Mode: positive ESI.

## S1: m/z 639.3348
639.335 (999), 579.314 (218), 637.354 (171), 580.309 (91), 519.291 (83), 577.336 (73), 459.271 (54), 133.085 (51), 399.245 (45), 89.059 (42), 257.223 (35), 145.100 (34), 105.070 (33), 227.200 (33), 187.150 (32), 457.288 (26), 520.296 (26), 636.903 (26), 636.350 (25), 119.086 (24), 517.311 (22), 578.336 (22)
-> Tentative composition C31H52NaO12+. A better scan would help confirm this. Confidence 0.78. Retention 391 s.
Peak assignments: 639.335 = C31H52NaO12+ (precursor); 579.314 = C29H48NaO10+ loss of C2H4O2; 577.336 = C30H50NaO9+ loss of CH2O3; 517.311 = C28H46NaO7+ loss of C3H6O5; 459.271 = C25H40NaO6+ loss of C6H12O6; 227.200 = C14H27O2+; 133.085 = C6H13O3+; 119.086 = C9H11+; 105.070 = C8H9+; 89.059 = C4H9O2+

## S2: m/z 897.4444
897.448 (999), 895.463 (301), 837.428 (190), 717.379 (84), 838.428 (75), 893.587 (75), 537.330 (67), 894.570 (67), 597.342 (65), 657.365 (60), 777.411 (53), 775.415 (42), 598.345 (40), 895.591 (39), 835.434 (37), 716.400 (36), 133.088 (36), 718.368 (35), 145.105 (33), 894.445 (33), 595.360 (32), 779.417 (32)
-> Tentative composition C43H70NaO18+. A better scan would help confirm this. Retention 393 s.

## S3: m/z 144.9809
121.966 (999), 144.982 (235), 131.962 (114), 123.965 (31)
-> Likely inorganic or metal-containing ion. Confidence 0.80. Retention 393 s.

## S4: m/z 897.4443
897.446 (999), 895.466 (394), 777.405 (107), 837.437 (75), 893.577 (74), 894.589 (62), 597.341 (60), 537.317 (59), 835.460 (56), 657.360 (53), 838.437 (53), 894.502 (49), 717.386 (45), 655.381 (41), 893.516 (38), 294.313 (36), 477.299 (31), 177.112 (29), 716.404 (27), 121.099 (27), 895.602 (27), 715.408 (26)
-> Tentative composition C43H70NaO18+. A better scan would help confirm this. Retention 394 s.

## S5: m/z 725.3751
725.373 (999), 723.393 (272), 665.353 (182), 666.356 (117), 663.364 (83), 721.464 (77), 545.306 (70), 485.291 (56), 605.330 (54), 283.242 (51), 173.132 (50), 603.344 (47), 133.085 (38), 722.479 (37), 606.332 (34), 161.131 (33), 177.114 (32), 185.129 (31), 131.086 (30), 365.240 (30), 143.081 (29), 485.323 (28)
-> Tentative composition C35H58NaO14+. A better scan would help confirm this. Confidence 0.85. Retention 394 s.
Peak assignments: 725.373 = C35H58NaO14+ (precursor); 545.306 = C29H46NaO8+ loss of C6H12O6; 283.242 = C21H31+; 173.132 = C13H17+; 161.131 = C12H17+; 133.085 = C6H13O3+; 131.086 = C10H11+

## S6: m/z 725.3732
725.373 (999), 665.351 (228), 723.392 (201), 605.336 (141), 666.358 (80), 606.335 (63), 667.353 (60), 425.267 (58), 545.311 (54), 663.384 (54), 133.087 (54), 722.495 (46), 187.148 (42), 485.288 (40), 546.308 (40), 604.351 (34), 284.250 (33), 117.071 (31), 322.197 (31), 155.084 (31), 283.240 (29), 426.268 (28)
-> Tentative composition C35H58NaO14+. A better scan would help confirm this. Retention 395 s.

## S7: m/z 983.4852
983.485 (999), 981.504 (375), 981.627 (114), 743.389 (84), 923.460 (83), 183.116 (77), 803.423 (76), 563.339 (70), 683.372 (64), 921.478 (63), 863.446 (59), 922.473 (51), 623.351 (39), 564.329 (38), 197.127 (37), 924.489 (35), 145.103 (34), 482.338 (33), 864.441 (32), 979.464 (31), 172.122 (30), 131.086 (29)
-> Tentative composition C47H76NaO20+. A better scan would help confirm this. Confidence 0.87. Retention 396 s.
Peak assignments: 983.485 = C47H76NaO20+ (precursor); 923.460 = C45H72NaO18+ loss of C2H4O2; 921.478 = C46H74NaO17+ loss of CH2O3; 863.446 = C45H67O16+ loss of C2H9NaO4; 743.389 = C30H63O20+; 623.351 = C35H52NaO8+; 183.116 = C14H15+; 131.086 = C10H11+

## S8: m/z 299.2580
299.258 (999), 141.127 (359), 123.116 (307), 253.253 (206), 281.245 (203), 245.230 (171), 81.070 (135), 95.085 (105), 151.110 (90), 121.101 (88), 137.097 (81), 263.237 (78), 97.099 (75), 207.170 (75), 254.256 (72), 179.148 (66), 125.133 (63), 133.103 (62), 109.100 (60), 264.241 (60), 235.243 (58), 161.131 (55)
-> Ion C18H35O3+, likely [M+H]+ of C18H34O3; structure open. Confidence 0.86. Retention 397 s.
Ranked candidates for C18H34O3 [M+H]+: 0.26 10-Oxooctadecanoic acid, CCCCCCCCC(=O)CCCCCCCCC(=O)O; 0.05 FA 18:1+1O, CCCCCCCCC1OC1CCCCCCCC(=O)O; 0.69 other
Peak assignments: 299.258 = C18H35O3+ (precursor); 281.245 = C18H33O2+ loss of H2O; 263.237 = C18H31O+ loss of 2 H2O; 253.253 = C17H33O+ loss of CH2O2; 235.243 = C17H31+ loss of CH2O2 + H2O; 141.127 = C9H17O+ loss of C9H18O2; 125.133 = C9H17+ loss of C9H18O3; 123.116 = C9H15+ loss of C9H20O3; 121.101 = C9H13+ loss of C9H22O3; 95.085 = C7H11+; 81.070 = C6H9+

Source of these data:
Organism: Homo sapiens
Mass spectrometer: maXis impact HD
Study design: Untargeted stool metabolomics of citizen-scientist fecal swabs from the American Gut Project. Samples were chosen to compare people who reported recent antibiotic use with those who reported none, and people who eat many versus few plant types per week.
Material: stool (fecal swab)
Extract: 90% ethanol-water
Method: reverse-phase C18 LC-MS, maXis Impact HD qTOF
Dataset: American Gut Phase 1 - Metabolomics
